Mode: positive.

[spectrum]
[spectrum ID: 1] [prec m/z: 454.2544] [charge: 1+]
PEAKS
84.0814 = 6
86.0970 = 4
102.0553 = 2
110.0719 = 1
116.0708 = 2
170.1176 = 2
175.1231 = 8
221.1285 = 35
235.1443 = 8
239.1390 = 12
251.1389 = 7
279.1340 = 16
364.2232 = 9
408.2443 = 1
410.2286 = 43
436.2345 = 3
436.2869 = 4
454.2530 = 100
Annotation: Fragments with one fitting formula: 86.0970 C5H12N+, 84.0814 C5H10N+. Candidate ion formulas, none certain: C22H36N3O7+ (score 0.29, explains 88%). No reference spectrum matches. Retention time: 5.1 min.

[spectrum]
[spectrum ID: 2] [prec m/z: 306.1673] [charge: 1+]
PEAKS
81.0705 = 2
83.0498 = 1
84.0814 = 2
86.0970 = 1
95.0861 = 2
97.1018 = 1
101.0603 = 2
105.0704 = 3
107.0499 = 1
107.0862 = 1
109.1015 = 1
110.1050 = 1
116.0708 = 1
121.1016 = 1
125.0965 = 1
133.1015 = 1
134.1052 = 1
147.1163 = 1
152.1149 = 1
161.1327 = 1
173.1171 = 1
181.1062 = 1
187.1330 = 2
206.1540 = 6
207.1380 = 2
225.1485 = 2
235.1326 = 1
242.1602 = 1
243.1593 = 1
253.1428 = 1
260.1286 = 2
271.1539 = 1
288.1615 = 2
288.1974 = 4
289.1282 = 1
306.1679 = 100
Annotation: Ion formula probably C15H25NNaO4+. (p = 0.55). Retention time: 5.3 min.
Peak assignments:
m/z 81.0705 C6H9+
m/z 83.0498 C5H7O+
m/z 84.0814 C5H10N+
m/z 86.0970 C5H12N+
m/z 95.0861 C7H11+
m/z 97.1018 C7H13+
m/z 101.0603 C5H9O2+
m/z 105.0704 C8H9+
m/z 107.0499 C7H7O+ loss of C8H18NNaO3
m/z 107.0862 C8H11+ loss of C7H14NNaO4
m/z 109.1015 C8H13+ loss of C7H12NNaO4
m/z 116.0708 C5H10NO2+ loss of C10H15NaO2
m/z 121.1016 C9H13+ loss of C6H12NNaO4
m/z 125.0965 C8H13O+ loss of C7H12NNaO3
m/z 133.1015 C10H13+ loss of C5H12NNaO4
m/z 147.1163 C11H15+ loss of C4H10NNaO4
m/z 161.1327 C12H17+ loss of C3H8NNaO4
m/z 173.1171 C9H17O3+ loss of C6H8NNaO
m/z 187.1330 C10H19O3+ loss of C5H6NNaO
m/z 206.1540 C13H20NO+ loss of C2H5NaO3
m/z 207.1380 C13H19O2+ loss of C2H6NNaO2
m/z 225.1485 C13H21O3+ loss of C2H4NNaO
m/z 235.1326 C14H19O3+ loss of CH6NNaO
m/z 243.1593 C13H23O4+ loss of C2H2NNa
m/z 306.1679 C15H25NNaO4+ (precursor)

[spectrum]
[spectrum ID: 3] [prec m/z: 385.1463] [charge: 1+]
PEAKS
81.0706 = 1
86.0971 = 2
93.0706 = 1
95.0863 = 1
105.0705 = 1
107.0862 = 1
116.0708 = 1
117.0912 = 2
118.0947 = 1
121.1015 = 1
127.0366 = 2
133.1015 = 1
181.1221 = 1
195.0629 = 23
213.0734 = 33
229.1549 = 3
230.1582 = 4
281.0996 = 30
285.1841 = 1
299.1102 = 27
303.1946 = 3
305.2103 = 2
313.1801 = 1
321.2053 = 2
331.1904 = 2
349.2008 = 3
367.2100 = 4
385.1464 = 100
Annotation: Likely CC(O)CC(=O)OC(C)CC(=O)OC(C)CC(=O)OC(C)CC(=O)O (C16H26O9, [M+Na]+). Likely class: Carboxylic acids and derivatives. (p = 0.76). Retention time: 5.3 min.
Peak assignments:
m/z 81.0706 C6H9+
m/z 95.0863 C7H11+
m/z 105.0705 C8H9+
m/z 117.0912 C6H13O2+
m/z 127.0366 C4H8NaO3+
m/z 133.1015 C10H13+
m/z 195.0629 C8H12NaO4+ loss of C8H14O5
m/z 213.0734 C8H14NaO5+ loss of C8H12O4
m/z 281.0996 C12H18NaO6+ loss of C4H8O3
m/z 299.1102 C12H20NaO7+ loss of C4H6O2
m/z 385.1464 C16H26NaO9+ (precursor)
Candidates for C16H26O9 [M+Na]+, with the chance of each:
CC(O)CC(=O)OC(C)CC(=O)OC(C)CC(=O)OC(C)CC(=O)O 0.76
none of these 0.24

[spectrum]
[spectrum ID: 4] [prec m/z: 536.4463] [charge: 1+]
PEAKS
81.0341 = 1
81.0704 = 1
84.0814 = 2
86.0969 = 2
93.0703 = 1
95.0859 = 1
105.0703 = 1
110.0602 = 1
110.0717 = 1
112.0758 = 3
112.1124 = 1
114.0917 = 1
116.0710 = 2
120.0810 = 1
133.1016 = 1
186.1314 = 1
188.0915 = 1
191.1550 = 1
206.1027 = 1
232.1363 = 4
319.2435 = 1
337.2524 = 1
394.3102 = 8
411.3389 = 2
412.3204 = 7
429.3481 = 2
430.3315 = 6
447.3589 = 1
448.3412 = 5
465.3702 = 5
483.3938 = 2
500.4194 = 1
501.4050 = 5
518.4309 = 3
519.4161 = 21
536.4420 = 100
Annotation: Likely formula C31H57N3O4 ([M+H]+, ion C31H58N3O4+). Likely class: Steroids and steroid derivatives. (p = 0.89). Retention time: 5.4 min.
Peak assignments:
m/z 81.0341 C5H5O+
m/z 81.0704 C6H9+
m/z 84.0814 C5H10N+
m/z 86.0969 C5H12N+
m/z 93.0703 C7H9+
m/z 95.0859 C7H11+
m/z 105.0703 C8H9+
m/z 110.0717 C5H8N3+
m/z 112.0758 C6H10NO+
m/z 112.1124 C7H14N+
m/z 114.0917 C6H12NO+
m/z 116.0710 C5H10NO2+
m/z 120.0810 C8H10N+
m/z 133.1016 C10H13+
m/z 191.1550 C12H19N2+
m/z 394.3102 C24H42O4+•
m/z 447.3589 C27H47N2O3+ loss of C4H11NO
m/z 448.3412 C27H46NO4+ loss of C4H12N2
m/z 465.3702 C27H49N2O4+ loss of C4H9N
m/z 483.3938 C31H51N2O2+ loss of 2 H2O + NH3
m/z 500.4194 C31H54N3O2+ loss of 2 H2O
m/z 501.4050 C31H53N2O3+ loss of H2O + NH3
m/z 518.4309 C31H56N3O3+ loss of H2O
m/z 519.4161 C31H55N2O4+ loss of NH3
m/z 536.4420 C31H58N3O4+ (precursor)
Candidates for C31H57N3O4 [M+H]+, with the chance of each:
CC(CCC(=O)NCCCNCCCCN)C1CCC2C3C(O)C(O)C4CC(O)CCC4(C)C3CCC12C (in silico) 0.11
Spermidine-CA, CC(CCC(=O)NCCCNCCCCN)C1CCC2C3C(O)CC4CC(O)CCC4(C)C3CC(O)C12C (in silico) 0.03
none of these 0.86

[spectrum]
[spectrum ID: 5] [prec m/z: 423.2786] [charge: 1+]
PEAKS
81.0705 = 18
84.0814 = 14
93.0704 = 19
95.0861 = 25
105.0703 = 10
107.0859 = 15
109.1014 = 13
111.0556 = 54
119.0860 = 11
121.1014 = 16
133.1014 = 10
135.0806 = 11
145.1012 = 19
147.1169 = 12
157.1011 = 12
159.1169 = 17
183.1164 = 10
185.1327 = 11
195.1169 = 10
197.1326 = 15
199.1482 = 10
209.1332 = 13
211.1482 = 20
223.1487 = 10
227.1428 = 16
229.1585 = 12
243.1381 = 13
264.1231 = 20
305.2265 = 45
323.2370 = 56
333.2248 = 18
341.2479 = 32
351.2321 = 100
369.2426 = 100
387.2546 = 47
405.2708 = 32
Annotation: Fragments with one fitting formula: 159.1169 C12H15+, 157.1011 C12H13+, 147.1169 C11H15+, 145.1012 C11H13+, 133.1014 C10H13+, 121.1014 C9H13+, 119.0860 C9H11+, 111.0556 C5H7N2O+, 109.1014 C8H13+, 107.0859 C8H11+, 105.0703 C8H9+, 95.0861 C7H11+, 93.0704 C7H9+, 84.0814 C5H10N+, 81.0705 C6H9+. No confident formula. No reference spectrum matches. Retention time: 5.5 min.

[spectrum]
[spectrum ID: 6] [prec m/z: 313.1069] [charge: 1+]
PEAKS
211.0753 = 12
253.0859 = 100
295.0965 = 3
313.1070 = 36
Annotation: Ion formula probably C18H17O5+. (p = 0.63). Retention time: 5.6 min.
Peak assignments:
m/z 211.0753 C14H11O2+ loss of C4H6O3
m/z 253.0859 C16H13O3+ loss of C2H4O2
m/z 313.1070 C18H17O5+ (precursor)
Candidates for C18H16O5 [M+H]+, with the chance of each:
Combretastatin D-1, O=C1CCc2ccc(O)c(c2)Oc2ccc(cc2)C2OC2CO1 0.26
O=C1CCc2ccc(O)c(c2)Oc2cccc(c2)C2OC2CO1 0.04
none of these 0.70

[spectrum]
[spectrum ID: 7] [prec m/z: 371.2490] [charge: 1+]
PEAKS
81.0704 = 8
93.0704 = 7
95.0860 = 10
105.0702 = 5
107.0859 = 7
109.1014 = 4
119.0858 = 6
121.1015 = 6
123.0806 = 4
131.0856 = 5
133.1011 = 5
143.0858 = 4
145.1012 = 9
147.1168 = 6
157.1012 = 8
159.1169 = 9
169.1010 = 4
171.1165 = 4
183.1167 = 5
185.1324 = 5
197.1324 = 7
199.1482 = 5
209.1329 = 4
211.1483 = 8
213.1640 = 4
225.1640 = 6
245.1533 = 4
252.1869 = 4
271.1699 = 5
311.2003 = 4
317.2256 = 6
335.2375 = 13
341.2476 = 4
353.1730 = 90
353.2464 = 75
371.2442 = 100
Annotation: Fragments with one fitting formula: 159.1169 C12H15+, 157.1012 C12H13+, 147.1168 C11H15+, 145.1012 C11H13+, 133.1011 C10H13+, 131.0856 C10H11+, 121.1015 C9H13+, 119.0858 C9H11+, 107.0859 C8H11+, 105.0702 C8H9+, 95.0860 C7H11+, 93.0704 C7H9+, 81.0704 C6H9+. No confident formula. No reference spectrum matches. Retention time: 5.7 min.

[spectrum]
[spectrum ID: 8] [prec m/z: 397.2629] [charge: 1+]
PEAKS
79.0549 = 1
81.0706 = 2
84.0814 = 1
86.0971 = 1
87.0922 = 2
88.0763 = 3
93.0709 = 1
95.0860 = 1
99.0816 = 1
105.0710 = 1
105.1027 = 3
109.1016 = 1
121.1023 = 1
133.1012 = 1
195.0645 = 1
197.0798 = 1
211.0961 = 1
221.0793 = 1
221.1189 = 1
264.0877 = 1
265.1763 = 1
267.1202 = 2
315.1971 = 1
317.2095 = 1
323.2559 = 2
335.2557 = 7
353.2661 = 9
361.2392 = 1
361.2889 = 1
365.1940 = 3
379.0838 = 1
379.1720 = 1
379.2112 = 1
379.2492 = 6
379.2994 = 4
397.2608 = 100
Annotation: Fragments with one fitting formula: 133.1012 C10H13+, 109.1016 C8H13+, 105.1027 C4H13N2O+, 95.0860 C7H11+, 88.0763 C4H10NO+, 87.0922 C4H11N2+, 86.0971 C5H12N+, 84.0814 C5H10N+, 81.0706 C6H9+, 79.0549 C6H7+. No confident formula. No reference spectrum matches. Retention time: 5.7 min.

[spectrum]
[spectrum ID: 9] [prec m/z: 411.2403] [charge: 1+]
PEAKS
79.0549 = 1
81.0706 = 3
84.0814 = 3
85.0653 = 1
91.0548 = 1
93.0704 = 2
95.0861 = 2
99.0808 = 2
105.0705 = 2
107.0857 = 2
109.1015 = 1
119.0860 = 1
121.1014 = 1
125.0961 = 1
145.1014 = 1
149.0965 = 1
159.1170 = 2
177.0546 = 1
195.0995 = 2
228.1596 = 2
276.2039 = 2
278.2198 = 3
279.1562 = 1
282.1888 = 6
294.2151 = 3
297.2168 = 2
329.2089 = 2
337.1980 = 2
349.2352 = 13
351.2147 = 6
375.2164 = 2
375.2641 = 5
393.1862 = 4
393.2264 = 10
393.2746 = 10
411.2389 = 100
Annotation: Neutral losses: HCl to 375.2641. Fragments with one fitting formula: 159.1170 C12H15+, 149.0965 C10H13O+, 145.1014 C11H13+, 121.1014 C9H13+, 119.0860 C9H11+, 109.1015 C8H13+, 107.0857 C8H11+, 105.0705 C8H9+, 99.0808 C6H11O+, 95.0861 C7H11+, 93.0704 C7H9+, 91.0548 C7H7+, 85.0653 C5H9O+, 84.0814 C5H10N+, 81.0706 C6H9+, 79.0549 C6H7+. No confident formula. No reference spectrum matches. Retention time: 5.8 min.

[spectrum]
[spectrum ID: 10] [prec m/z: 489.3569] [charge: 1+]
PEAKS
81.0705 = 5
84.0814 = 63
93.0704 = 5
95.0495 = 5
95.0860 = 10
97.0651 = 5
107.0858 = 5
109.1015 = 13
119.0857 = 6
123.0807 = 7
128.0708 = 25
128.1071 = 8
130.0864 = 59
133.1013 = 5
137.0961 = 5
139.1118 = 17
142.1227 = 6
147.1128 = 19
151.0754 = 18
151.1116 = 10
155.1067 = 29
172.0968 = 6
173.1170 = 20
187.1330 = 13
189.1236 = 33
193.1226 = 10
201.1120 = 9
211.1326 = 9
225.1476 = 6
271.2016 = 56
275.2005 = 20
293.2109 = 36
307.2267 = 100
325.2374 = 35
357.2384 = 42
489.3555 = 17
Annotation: Fragments with one fitting formula: 147.1128 C6H15N2O2+, 133.1013 C10H13+, 123.0807 C8H11O+, 119.0857 C9H11+, 109.1015 C8H13+, 107.0858 C8H11+, 95.0860 C7H11+, 95.0495 C6H7O+, 84.0814 C5H10N+, 81.0705 C6H9+. No confident formula. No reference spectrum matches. Retention time: 5.9 min.

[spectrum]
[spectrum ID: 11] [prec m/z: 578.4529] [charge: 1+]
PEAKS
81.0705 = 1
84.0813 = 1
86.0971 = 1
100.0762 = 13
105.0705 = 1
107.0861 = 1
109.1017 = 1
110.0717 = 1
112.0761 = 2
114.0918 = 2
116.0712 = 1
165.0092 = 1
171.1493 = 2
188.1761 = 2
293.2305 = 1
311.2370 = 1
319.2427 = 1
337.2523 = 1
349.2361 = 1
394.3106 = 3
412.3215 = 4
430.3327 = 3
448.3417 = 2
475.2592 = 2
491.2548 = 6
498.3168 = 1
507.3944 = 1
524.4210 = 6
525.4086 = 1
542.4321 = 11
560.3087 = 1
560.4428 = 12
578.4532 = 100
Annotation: Likely N-acetyl-spermidine-CA, CC(=O)NCCCCNCCCNC(=O)CCC(C)C1CCC2C3C(O)CC4CC(O)CCC4(C)C3CC(O)C12C or a close isomer (C33H59N3O5, [M+H]+). Likely class: Steroids and steroid derivatives. (p = 0.83). Retention time: 6.0 min.
Peak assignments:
m/z 84.0813 C5H10N+
m/z 86.0971 C5H12N+
m/z 100.0762 C5H10NO+
m/z 105.0705 C8H9+
m/z 107.0861 C8H11+
m/z 110.0717 C5H8N3+
m/z 112.0761 C6H10NO+
m/z 114.0918 C6H12NO+
m/z 116.0712 C5H10NO2+
m/z 171.1493 C9H19N2O+
m/z 188.1761 C9H22N3O+
m/z 311.2370 C22H31O+
m/z 394.3106 C24H42O4+•
m/z 430.3327 C27H44NO3+ loss of C6H16N2O2
m/z 448.3417 C27H46NO4+ loss of C6H14N2O
m/z 507.3944 C33H51N2O2+ loss of H9NO3
m/z 524.4210 C33H54N3O2+ loss of 3 H2O
m/z 525.4086 C33H53N2O3+ loss of 2 H2O + NH3
m/z 542.4321 C33H56N3O3+ loss of 2 H2O
m/z 560.4428 C33H58N3O4+ loss of H2O
m/z 578.4532 C33H60N3O5+ (precursor)
Candidates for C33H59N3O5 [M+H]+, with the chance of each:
N-acetyl-spermidine-CA, CC(=O)NCCCCNCCCNC(=O)CCC(C)C1CCC2C3C(O)CC4CC(O)CCC4(C)C3CC(O)C12C 0.24
CC(=O)NCCCCNCCCNC(=O)CCC(C)C1CCC2C3C(O)C(O)C4CC(O)CCC4(C)C3CCC12C 0.06
CC(=O)NCCCNCCCCNC(=O)CCC(C)C1CCC2C3C(O)CC4CC(O)CCC4(C)C3CC(O)C12C (in silico) 0.04
none of these 0.66

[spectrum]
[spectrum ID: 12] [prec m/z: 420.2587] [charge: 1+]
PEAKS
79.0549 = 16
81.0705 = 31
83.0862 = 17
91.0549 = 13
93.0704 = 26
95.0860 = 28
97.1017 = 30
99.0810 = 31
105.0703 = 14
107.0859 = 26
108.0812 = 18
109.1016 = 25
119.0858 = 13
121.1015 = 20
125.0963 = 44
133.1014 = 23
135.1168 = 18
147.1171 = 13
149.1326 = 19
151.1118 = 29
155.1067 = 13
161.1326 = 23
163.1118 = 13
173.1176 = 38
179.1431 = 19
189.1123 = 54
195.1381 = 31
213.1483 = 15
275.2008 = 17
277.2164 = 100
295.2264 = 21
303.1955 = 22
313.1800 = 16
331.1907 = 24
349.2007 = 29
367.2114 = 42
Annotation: Candidate ion formulas, none certain: C20H38NO8+ (score 0.78, explains 100%). If right, neutral C20H34O8, [M+NH4]+. If C20H38NO8+: assigned ions: 367.2114 C20H31O6+, 349.2007 C20H29O5+, 331.1907 C20H27O4+, 303.1955 C19H27O3+, 295.2264 C18H31O3+, 277.2164 C18H29O2+, 275.2008 C18H27O2+, 213.1483 C12H21O3+, 195.1381 C12H19O2+, 189.1123 C9H17O4+, 179.1431 C12H19O+, 173.1176 C9H17O3+, 163.1118 C11H15O+, 161.1326 C12H17+, 155.1067 C9H15O2+, 151.1118 C10H15O+, 149.1326 C11H17+, 147.1171 C11H15+, 135.1168 C10H15+, 133.1014 C10H13+, 125.0963 C8H13O+, 121.1015 C9H13+, 119.0858 C9H11+, 109.1016 C8H13+, 107.0859 C8H11+, 105.0703 C8H9+, 99.0810 C6H11O+, 97.1017 C7H13+, 95.0860 C7H11+, 93.0704 C7H9+, 91.0549 C7H7+, 83.0862 C6H11+, 81.0705 C6H9+, 79.0549 C6H7+. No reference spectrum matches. Retention time: 6.1 min.

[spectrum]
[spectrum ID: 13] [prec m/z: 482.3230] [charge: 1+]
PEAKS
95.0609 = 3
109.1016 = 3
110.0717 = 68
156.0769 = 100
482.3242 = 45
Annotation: Candidate ion formulas, none certain: C25H44N3O6+ (score 0.68, explains 100%). If right, neutral C25H43N3O6, [M+H]+. If C25H44N3O6+: fragments: 156.0769 C6H10N3O2+, 110.0717 C5H8N3+. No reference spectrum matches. Retention time: 6.1 min.

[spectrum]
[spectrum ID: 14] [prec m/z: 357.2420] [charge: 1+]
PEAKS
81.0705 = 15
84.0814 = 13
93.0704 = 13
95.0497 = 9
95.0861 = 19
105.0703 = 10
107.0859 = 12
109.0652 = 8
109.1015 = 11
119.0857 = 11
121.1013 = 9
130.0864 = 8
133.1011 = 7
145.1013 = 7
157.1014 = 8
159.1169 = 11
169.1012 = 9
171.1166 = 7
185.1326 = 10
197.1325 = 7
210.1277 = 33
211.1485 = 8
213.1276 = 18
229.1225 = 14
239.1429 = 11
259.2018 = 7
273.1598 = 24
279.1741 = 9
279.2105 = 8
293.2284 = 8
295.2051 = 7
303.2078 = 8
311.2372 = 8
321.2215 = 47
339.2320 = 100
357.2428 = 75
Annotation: Neutral losses: H2O to 339.2320, 2 H2O to 321.2215. Fragments with one fitting formula: 171.1166 C13H15+, 169.1012 C13H13+, 159.1169 C12H15+, 157.1014 C12H13+, 145.1013 C11H13+, 133.1011 C10H13+, 121.1013 C9H13+, 119.0857 C9H11+, 109.1015 C8H13+, 109.0652 C7H9O+, 107.0859 C8H11+, 105.0703 C8H9+, 95.0861 C7H11+, 95.0497 C6H7O+, 93.0704 C7H9+, 84.0814 C5H10N+, 81.0705 C6H9+. No confident formula. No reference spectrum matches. Retention time: 6.2 min.

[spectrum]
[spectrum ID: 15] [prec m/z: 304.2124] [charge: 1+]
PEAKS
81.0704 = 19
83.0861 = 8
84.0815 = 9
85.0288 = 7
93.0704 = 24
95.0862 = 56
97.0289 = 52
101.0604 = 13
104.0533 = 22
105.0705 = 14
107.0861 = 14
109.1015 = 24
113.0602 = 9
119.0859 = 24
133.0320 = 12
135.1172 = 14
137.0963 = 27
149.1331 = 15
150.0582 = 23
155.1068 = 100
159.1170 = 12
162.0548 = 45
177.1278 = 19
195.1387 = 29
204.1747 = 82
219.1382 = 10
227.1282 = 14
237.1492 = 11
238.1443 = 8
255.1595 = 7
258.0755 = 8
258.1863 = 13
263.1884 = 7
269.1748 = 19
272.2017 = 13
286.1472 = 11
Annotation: Ion formula probably C15H30NO5+. A better scan would help confirm this. (p = 0.86). Retention time: 6.3 min.
Peak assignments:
m/z 81.0704 C6H9+
m/z 83.0861 C6H11+
m/z 85.0288 C4H5O2+
m/z 93.0704 C7H9+
m/z 95.0862 C7H11+
m/z 97.0289 C5H5O2+
m/z 101.0604 C5H9O2+
m/z 105.0705 C8H9+ loss of C7H21NO5
m/z 107.0861 C8H11+ loss of C7H19NO5
m/z 109.1015 C8H13+ loss of C7H17NO5
m/z 113.0602 C6H9O2+ loss of C9H21NO3
m/z 119.0859 C9H11+ loss of C6H19NO5
m/z 135.1172 C10H15+ loss of C5H15NO5
m/z 137.0963 C9H13O+ loss of C6H17NO4
m/z 149.1331 C11H17+ loss of C4H13NO5
m/z 155.1068 C9H15O2+ loss of C6H15NO3
m/z 159.1170 C12H15+ loss of C3H15NO5
m/z 177.1278 C12H17O+ loss of C3H13NO4
m/z 195.1387 C12H19O2+ loss of C3H11NO3
m/z 204.1747 C14H22N+ loss of CH8O5
m/z 219.1382 C14H19O2+ loss of CH11NO3
m/z 227.1282 C12H19O4+ loss of C3H11NO
m/z 237.1492 C14H21O3+ loss of CH9NO2
m/z 238.1443 C13H20NO3+ loss of C2H10O2
m/z 255.1595 C14H23O4+ loss of CH7NO
m/z 269.1748 C15H25O4+ loss of H2O + NH3

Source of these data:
Source: Mus musculus
Acquired on: Q Exactive
Study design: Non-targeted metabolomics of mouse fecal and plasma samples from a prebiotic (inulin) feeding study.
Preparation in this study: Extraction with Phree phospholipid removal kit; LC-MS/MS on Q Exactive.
Material: feces
Treatment: inulin prebiotic
Extract: Phree phospholipid removal kit
Dataset: Plasma and Fecal Samples
Accession: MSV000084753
